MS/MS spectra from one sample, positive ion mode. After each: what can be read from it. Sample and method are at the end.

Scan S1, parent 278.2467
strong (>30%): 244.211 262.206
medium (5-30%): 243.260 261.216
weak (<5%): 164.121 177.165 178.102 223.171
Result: The ion is C18H32NO+. This scan alone may not settle the call. Some main peaks are unassigned, so the spectrum may be mixed. It comes off at 10.7 min.

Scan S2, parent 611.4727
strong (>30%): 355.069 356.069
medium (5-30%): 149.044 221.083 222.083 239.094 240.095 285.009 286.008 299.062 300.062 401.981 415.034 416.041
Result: Likely siloxane background ion. It comes off at 10.8 min.

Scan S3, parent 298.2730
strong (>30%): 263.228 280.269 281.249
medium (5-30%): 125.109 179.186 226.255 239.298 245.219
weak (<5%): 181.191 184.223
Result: The ion is C18H36NO2+. Some main peaks are unassigned, so the spectrum may be mixed. It comes off at 11.1 min.

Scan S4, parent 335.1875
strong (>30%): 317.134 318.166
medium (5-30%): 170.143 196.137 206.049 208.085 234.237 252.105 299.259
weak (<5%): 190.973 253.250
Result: The ion is C19H28ClN2O+. This scan alone may not settle the call. Some main peaks are unassigned, so the spectrum may be mixed. It comes off at 11.3 min.

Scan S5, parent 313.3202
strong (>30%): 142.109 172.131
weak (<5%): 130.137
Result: The ion is C19H41N2O+. This scan alone may not settle the call. It comes off at 11.4 min.

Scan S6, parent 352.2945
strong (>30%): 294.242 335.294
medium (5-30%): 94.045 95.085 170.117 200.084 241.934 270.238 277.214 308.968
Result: Best ion formula, uncertain: C20H38N3O2+. This scan alone may not settle the call. It comes off at 11.4 min.
Assigned peaks: 95.085 = C7H11+; 170.117 = C9H16NO2+ (C11H22N2 lost); 277.214 = C16H27N3O+•; 294.242 = C18H32NO2+ (C2H6N2 lost); 335.294 = C20H37N3O+•

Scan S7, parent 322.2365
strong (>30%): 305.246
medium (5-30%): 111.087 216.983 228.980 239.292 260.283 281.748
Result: Best ion formula, uncertain: C19H32NO3+. It comes off at 11.6 min.

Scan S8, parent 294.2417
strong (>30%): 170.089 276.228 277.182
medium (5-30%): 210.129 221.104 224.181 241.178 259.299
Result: Best ion formula, uncertain: C18H32NO2+. Some main peaks are unassigned, so the spectrum may be mixed. It comes off at 11.6 min.

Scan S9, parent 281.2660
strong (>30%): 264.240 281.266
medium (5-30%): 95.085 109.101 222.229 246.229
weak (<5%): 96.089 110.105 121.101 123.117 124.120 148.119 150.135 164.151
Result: The ion is C18H34NO+. What was isolated is the M+1 isotope of that ion. It comes off at 11.6 min.

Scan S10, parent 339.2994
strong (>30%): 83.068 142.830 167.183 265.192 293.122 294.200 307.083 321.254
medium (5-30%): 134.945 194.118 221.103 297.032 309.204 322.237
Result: The ion is C20H39N2O2+. This scan alone may not settle the call. Some main peaks are unassigned, so the spectrum may be mixed. It comes off at 11.7 min.

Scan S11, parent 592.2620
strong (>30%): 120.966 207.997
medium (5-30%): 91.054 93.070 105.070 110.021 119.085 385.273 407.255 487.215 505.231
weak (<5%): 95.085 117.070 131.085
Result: Probably LPS 22:6, C28H44NO9P, as [M+Na]+. It comes off at 11.7 min.
Assigned peaks: 91.054 = C7H7+; 93.070 = C7H9+; 95.085 = C7H11+; 105.070 = C8H9+; 110.021 = C3H5NNaO2+; 117.070 = C9H9+; 119.085 = C9H11+; 131.085 = C10H11+; 207.997 = C3H8NNaO6P+; 385.273 = C25H37O3+; 505.231 = C25H39NaO7P+ (C3H5NO2 lost)

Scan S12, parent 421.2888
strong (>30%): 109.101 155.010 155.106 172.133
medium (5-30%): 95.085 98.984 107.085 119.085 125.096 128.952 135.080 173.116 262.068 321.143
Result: By mass alone: 125.096 C8H13O+, 119.085 C9H11+, 109.101 C8H13+, 107.085 C8H11+, 95.085 C7H11+. It comes off at 11.9 min.

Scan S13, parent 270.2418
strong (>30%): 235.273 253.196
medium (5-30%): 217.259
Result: The ion is C16H32NO2+. Some main peaks are unassigned, so the spectrum may be mixed. It comes off at 12.0 min.

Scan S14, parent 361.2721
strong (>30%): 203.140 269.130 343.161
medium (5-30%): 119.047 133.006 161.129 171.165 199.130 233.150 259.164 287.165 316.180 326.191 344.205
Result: Best ion formula, uncertain: C23H37O3+. Some main peaks are unassigned, so the spectrum may be mixed. It comes off at 12.0 min.

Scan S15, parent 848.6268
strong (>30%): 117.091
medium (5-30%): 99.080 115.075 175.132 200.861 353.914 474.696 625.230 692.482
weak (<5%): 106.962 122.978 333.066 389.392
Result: [M+NH4]+ of C42H86O15, probably CC(O)COC(C)COC(C)COC(C)COC(C)COC(C)COC(C)COC(C)COC(C)COC(C)COC(C)COC(C)COC(C)COC(C)CO. It comes off at 12.4 min.
Ranked candidates for C42H86O15 [M+NH4]+: CC(O)COC(C)COC(C)COC(C)COC(C)COC(C)COC(C)COC(C)COC(C)COC(C)COC(C)COC(C)COC(C)COC(C)CO (75%); other (25%)
Assigned peaks: 99.080 = C6H11O+; 115.075 = C6H11O2+; 117.091 = C6H13O2+; 175.132 = C9H19O3+; 333.066 = C9H17O13+

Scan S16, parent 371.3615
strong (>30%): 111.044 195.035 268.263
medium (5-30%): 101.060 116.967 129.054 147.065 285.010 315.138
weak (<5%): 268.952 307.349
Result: Best ion formula, uncertain: C22H47N2O2+. It comes off at 12.6 min.
Ranked candidates for C22H47N2O2 [M]+: CCCCCCCCCCCCCC(=O)NCCC[N+](C)(C)CCCO (in silico) (13%); CCCCCCCCCCCCCC(=O)NCCC[N+](C)(C)CC(C)O (in silico) (3%); other (84%)
Assigned peaks: 101.060 = C5H9O2+; 111.044 = C6H7O2+; 268.263 = C17H34NO+ (C5H13NO lost)

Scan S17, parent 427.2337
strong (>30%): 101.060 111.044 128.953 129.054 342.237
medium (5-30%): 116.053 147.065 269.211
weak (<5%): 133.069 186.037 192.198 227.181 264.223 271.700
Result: By mass alone: 111.044 C6H7O2+, 101.060 C5H9O2+. It comes off at 12.7 min.

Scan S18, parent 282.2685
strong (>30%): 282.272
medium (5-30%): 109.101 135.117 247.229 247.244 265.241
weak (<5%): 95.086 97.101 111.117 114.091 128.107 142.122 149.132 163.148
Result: Unassigned. It comes off at 12.7 min.

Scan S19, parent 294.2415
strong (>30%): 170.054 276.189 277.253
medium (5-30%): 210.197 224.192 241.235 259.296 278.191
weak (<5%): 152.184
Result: Best ion formula, uncertain: C18H32NO2+. Some main peaks are unassigned, so the spectrum may be mixed. It comes off at 12.8 min.

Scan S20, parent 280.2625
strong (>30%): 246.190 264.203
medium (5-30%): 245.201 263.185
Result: The ion is C18H34NO+. This scan alone may not settle the call. Some main peaks are unassigned, so the spectrum may be mixed. It comes off at 12.8 min.

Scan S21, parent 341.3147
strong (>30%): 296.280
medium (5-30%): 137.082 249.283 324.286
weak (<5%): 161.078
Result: Best ion formula, uncertain: C20H41N2O2+. It comes off at 13.1 min.

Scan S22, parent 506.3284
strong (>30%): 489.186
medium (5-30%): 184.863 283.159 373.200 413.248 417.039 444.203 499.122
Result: Best ion formula, uncertain: C29H47NO4P+. What was isolated is the M+2 isotope of that ion. It comes off at 13.4 min.

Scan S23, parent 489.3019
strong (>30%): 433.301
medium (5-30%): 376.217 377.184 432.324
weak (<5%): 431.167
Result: Best ion formula, uncertain: C29H44O4P+. What was isolated is the M+2 isotope of that ion. It comes off at 13.5 min.

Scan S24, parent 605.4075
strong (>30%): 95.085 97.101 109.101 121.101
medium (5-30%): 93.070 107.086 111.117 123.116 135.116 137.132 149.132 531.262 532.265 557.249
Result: By mass alone: 149.132 C11H17+, 137.132 C10H17+, 135.116 C10H15+, 123.116 C9H15+, 121.101 C9H13+, 111.117 C8H15+, 109.101 C8H13+, 107.086 C8H11+, 97.101 C7H13+, 95.085 C7H11+, 93.070 C7H9+. It comes off at 13.7 min.

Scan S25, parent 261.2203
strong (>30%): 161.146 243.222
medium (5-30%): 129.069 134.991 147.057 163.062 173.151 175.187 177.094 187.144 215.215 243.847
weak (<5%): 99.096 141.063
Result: The ion is C18H29O+. This scan alone may not settle the call. Some main peaks are unassigned, so the spectrum may be mixed. It comes off at 13.8 min.

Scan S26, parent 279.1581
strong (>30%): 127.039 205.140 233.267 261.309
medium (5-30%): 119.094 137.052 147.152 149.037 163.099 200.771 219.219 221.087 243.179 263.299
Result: The ion is C16H23O4+. This scan alone may not settle the call. Some main peaks are unassigned, so the spectrum may be mixed. It comes off at 13.9 min.

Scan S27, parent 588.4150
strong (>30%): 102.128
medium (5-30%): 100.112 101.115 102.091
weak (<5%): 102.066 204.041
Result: By mass alone: 102.128 C6H16N+, 102.091 C5H12NO+, 100.112 C6H14N+. It comes off at 14.0 min.

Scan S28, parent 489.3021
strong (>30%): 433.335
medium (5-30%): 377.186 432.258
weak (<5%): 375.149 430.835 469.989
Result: Best ion formula, uncertain: C29H44O4P+. What was isolated is the M+2 isotope of that ion. It comes off at 14.4 min.

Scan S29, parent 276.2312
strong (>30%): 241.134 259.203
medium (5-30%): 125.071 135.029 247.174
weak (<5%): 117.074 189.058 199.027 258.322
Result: The ion is C18H30NO+. This scan alone may not settle the call. It comes off at 14.5 min.

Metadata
Species: Mus musculus
MS platform: LTQ Orbitrap Velos
Run details: treatment: wild-type West Nile virus; material: brain cortex; time: 2 days; strain: C57BL/6J; extract: MPLEx chloroform/methanol, lipid phase; method: LC-MS/MS lipidomics, positive mode, C18 150 mm
Study: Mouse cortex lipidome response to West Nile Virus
